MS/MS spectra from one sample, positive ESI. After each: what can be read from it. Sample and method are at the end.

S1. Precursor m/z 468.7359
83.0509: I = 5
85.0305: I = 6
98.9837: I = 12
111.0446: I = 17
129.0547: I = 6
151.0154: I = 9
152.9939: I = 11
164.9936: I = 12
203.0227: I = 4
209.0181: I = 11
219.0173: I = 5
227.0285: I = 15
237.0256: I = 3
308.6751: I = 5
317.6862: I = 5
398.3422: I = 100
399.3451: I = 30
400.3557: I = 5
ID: By mass alone: 129.0547 C6H9O3+, 111.0446 C6H7O2+. RT 247 s.

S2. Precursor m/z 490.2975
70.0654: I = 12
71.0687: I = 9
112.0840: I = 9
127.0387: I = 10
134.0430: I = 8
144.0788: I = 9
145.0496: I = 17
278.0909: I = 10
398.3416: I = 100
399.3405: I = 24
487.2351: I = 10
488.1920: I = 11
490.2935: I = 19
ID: By mass alone: 127.0387 C6H7O3+, 70.0654 C4H8N+. RT 234 s.

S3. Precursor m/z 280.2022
120.0796: I = 14
133.0753: I = 100 (C8H9N2+)
134.0777: I = 9
136.0844: I = 9
145.0758: I = 12 (C9H9N2+)
147.0916: I = 9 (C9H11N2+)
163.0873: I = 14 (C9H11N2O+)
164.0912: I = 13
173.1057: I = 13
175.0864: I = 92
175.1234: I = 10 (C11H15N2+)
176.0906: I = 13
192.1067: I = 12
193.0980: I = 29
245.1644: I = 16 (C15H21N2O+ (loss of H2O + NH3))
262.1928: I = 27
263.1758: I = 62 (C15H23N2O2+ (loss of NH3))
280.2021: I = 15 (precursor)
ID: C15H26N3O2+; most likely C15H25N3O2 as [M+H]+. No structure assigned. RT 164 s.

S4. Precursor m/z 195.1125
120.0691: I = 7
121.0749: I = 18 (C7H9N2+ (loss of C3H6O2))
122.0820: I = 9
123.0905: I = 12
132.0715: I = 5
133.0744: I = 14
134.0815: I = 13
135.0908: I = 48 (C8H11N2+ (loss of C2H4O2))
136.0381: I = 4
136.0995: I = 31 (C8H12N2+•)
137.1079: I = 4
145.0763: I = 10 (C9H9N2+ (loss of CH6O2))
147.0908: I = 100 (C9H11N2+ (loss of CH4O2))
148.0759: I = 5 (C9H10NO+ (loss of CH5NO))
148.0962: I = 13
149.1073: I = 22 (C9H13N2+ (loss of CH2O2))
150.1161: I = 7
165.1027: I = 5 (C9H13N2O+ (loss of CH2O))
ID: C10H15N2O2+; most likely C10H14N2O2 as [M+H]+. No structure assigned. RT 149 s.

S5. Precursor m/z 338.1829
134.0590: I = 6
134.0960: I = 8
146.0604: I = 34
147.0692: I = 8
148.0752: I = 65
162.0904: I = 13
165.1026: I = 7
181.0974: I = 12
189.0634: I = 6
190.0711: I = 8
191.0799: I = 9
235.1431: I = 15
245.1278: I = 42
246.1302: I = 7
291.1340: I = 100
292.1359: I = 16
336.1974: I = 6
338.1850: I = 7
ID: By mass alone: 165.1026 C9H13N2O+, 134.0960 C9H12N+. Ranked ion formulas (unconfirmed): C15H24N5O4+ 0.16. RT 194 s.

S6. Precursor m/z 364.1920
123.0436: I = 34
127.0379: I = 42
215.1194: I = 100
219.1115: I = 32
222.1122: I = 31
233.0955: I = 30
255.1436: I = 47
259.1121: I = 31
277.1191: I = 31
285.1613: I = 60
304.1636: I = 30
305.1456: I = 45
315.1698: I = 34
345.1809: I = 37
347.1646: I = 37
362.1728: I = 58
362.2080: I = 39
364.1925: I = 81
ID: Losses from the precursor: NH3 to 347.1646. RT 167 s.

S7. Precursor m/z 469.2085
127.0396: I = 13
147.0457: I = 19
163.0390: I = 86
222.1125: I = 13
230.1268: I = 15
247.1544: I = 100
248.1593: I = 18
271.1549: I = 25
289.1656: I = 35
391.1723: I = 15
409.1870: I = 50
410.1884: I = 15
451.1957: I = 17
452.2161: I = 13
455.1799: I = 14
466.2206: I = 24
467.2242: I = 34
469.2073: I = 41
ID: Losses from the precursor: H2O to 451.1957, C2H4O2 to 409.1870. RT 171 s.

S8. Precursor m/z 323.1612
117.0331: I = 14 (C8H5O+)
144.0815: I = 7 (C10H10N+)
145.0273: I = 65 (C9H5O2+)
145.0747: I = 8
147.0900: I = 7
149.0598: I = 13 (C9H9O2+)
159.0909: I = 8 (C10H11N2+)
161.0699: I = 6 (C9H9N2O+)
177.0550: I = 100 (C10H9O3+)
178.0585: I = 8
191.0824: I = 11
233.0939: I = 8
235.1415: I = 7
247.1409: I = 6
251.1051: I = 9
321.1498: I = 9
321.1779: I = 9
323.1614: I = 11 (precursor)
ID: C16H23N2O5+; most likely C16H22N2O5 as [M+H]+. No structure assigned. RT 142 s.

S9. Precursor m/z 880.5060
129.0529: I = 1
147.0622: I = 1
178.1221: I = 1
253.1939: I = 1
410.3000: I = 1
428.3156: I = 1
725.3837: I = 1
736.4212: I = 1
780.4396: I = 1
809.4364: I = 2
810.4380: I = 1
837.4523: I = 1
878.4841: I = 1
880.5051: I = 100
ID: Ion formula probably C46H74NO15+. RT 255 s.

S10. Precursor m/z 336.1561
120.0807: I = 4 (C8H10N+)
133.0514: I = 6
134.0594: I = 7 (C8H8NO+)
146.0603: I = 50 (C9H8NO+)
147.0658: I = 11
148.0756: I = 87 (C9H10NO+)
149.0788: I = 7
174.0548: I = 5 (C10H8NO2+)
189.1399: I = 4
190.0762: I = 15
191.0802: I = 8
208.0951: I = 5
217.1328: I = 12 (C13H17N2O+)
218.1344: I = 5
245.1283: I = 32 (C14H17N2O2+ (loss of C2H5NO3))
291.1338: I = 100 (C15H19N2O4+ (loss of CH3NO))
292.1387: I = 16
293.1387: I = 4
ID: Ion formula probably C16H22N3O5+. RT 217 s.
Chance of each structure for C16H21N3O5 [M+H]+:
0.33 NC(=O)C1CCOc2ccccc2N1CC(=O)N1CC(O)C(O)C1
0.67 none of these

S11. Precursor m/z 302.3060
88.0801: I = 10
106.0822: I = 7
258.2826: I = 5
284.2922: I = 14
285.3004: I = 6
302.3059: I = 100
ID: Ion formula C18H40NO2+; adduct and structure open. RT 356 s.

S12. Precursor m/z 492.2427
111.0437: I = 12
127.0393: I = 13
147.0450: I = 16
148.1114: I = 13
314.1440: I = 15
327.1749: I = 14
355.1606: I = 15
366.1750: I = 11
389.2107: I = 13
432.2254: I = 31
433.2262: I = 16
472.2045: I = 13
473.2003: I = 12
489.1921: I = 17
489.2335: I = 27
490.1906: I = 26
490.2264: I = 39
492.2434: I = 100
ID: By mass alone: 148.1114 C10H14N+, 127.0393 C6H7O3+. RT 167 s.

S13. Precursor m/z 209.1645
80.0490: I = 13 (C5H6N+)
87.0448: I = 12
94.0649: I = 8 (C6H8N+)
106.0639: I = 6
108.0445: I = 38 (C6H6NO+)
118.0638: I = 17
120.0802: I = 15 (C8H10N+ (loss of C4H11NO))
132.0804: I = 14 (C9H10N+ (loss of C3H11NO))
135.0914: I = 18 (C8H11N2+ (loss of C4H10O))
136.0752: I = 100 (C8H10NO+ (loss of C4H11N))
148.0750: I = 34
149.0847: I = 7
149.1060: I = 6
163.1235: I = 6 (C10H15N2+ (loss of C2H6O))
164.0698: I = 15
166.0857: I = 86
191.1532: I = 11 (C12H19N2+ (loss of H2O))
209.1647: I = 6 (precursor)
ID: C12H21N2O+; most likely C12H20N2O as [M+H]+. No structure assigned. RT 138 s.

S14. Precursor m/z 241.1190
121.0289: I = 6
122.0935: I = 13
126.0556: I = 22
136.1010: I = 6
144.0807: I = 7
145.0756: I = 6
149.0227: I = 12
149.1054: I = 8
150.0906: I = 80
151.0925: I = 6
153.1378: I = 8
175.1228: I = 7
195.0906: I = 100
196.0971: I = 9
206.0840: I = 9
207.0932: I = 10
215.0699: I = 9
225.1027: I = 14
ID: Ion formula probably C11H17N2O4+. RT 167 s.

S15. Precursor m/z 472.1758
112.0389: I = 18 (C5H6NO2+)
130.0495: I = 100 (C5H8NO3+)
147.0439: I = 15 (C9H7O2+)
163.0744: I = 25 (C10H11O2+)
164.0836: I = 19 (C10H12O2+•)
165.0919: I = 7
197.0629: I = 61 (C10H13O2S+)
198.0658: I = 11
223.0772: I = 49 (C10H13N3OS+•)
240.1038: I = 34 (C12H18NO2S+)
241.1032: I = 6
251.0759: I = 11 (C9H15O8+)
306.1184: I = 16 (C12H20NO8+)
343.1359: I = 20
397.1466: I = 16 (C17H23N3O8+•)
469.2531: I = 7
470.2281: I = 9
472.1805: I = 9
ID: [M+H]+ of C20H29N3O8S; a weak lead is CC(C)(C)c1cc(O)c(SCC(NC(=O)CCC(N)C(=O)O)C(=O)NCC(=O)O)cc1O or something close to it. Likely class: Carboxylic acids and derivatives. RT 216 s.
Chance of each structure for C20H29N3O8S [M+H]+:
0.12 CC(C)(C)c1cc(O)c(SCC(NC(=O)CCC(N)C(=O)O)C(=O)NCC(=O)O)cc1O
0.88 none of these

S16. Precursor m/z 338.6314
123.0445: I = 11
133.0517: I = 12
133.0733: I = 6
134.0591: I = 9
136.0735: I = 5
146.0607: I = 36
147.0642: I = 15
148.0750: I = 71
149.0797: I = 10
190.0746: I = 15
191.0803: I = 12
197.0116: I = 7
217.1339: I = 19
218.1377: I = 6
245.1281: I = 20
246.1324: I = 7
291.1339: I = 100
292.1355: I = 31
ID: By mass alone: 123.0445 C7H7O2+. RT 217 s.

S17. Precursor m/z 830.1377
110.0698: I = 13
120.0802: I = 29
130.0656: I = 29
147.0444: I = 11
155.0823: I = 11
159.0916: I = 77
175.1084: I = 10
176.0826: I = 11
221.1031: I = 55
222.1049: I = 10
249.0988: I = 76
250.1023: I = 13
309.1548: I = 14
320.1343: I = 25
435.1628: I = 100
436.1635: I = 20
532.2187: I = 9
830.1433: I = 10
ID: By mass alone: 159.0916 C10H11N2+, 130.0656 C9H8N+, 120.0802 C8H10N+. RT 228 s.

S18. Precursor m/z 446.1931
127.0390: I = 6 (C6H7O3+)
135.0431: I = 5 (C8H7O2+)
137.0737: I = 4
145.0291: I = 5 (C9H5O2+)
147.0452: I = 7
155.0811: I = 4
162.0913: I = 3
163.0384: I = 100 (C9H7O3+)
164.0421: I = 11
190.0851: I = 3
206.1276: I = 4
207.1122: I = 9 (C11H15N2O2+)
221.1248: I = 3
235.1187: I = 3
249.1206: I = 4
318.1695: I = 3
443.2184: I = 6
444.2155: I = 9
ID: Ion formula probably C22H28N3O7+. RT 184 s.

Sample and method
Organism or sample type: Solanum tuberosum
MS platform: maXis
Preparation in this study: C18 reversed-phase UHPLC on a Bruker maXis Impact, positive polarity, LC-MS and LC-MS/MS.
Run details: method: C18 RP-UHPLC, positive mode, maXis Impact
Data set: Food potato 2018
